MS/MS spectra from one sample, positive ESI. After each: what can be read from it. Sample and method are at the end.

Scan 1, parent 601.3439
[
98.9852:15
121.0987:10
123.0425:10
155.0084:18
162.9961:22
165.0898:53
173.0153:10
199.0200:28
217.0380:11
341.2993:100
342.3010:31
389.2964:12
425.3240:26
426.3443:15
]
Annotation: Unassigned. It comes off at 414 s.

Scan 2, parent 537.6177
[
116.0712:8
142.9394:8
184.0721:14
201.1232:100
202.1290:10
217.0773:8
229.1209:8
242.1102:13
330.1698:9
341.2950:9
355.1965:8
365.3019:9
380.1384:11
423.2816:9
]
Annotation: Fragments with one fitting formula: 116.0712 C5H10NO2+. It comes off at 421 s.

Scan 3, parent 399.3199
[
93.0723:6
95.0853:8 C7H11+
107.0829:9
109.0655:12 C7H9O+
109.1010:12 C8H13+
119.0839:7 C9H11+
133.1014:10 C10H13+
135.1213:7
137.0581:100 C8H9O2+
147.1151:8 C11H15+
151.0754:7 C9H11O2+
163.0716:15
177.0866:28
191.1042:11
]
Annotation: Best ion formula, uncertain: C27H43O2+. A better scan would help confirm this. It comes off at 428 s.

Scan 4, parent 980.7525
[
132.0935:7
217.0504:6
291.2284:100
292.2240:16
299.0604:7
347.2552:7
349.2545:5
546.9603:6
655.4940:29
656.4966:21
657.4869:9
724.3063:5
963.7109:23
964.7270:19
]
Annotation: Best ion formula, uncertain: C60H102NO9+. It comes off at 625 s.

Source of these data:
Organism: Mus musculus
MS platform: maXis
Study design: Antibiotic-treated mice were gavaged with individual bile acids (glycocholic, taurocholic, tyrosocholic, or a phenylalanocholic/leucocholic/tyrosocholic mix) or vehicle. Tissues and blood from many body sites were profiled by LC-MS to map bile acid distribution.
Extract: methanol-water (7:3)
Method: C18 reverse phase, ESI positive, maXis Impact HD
Material: ileum
Treatment: gavage of phenylalanocholic, leucocholic and tyrosocholic acid mix
Health: healthy
Background: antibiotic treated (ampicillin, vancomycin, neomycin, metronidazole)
Project: Antibiotic Mice All Tissue
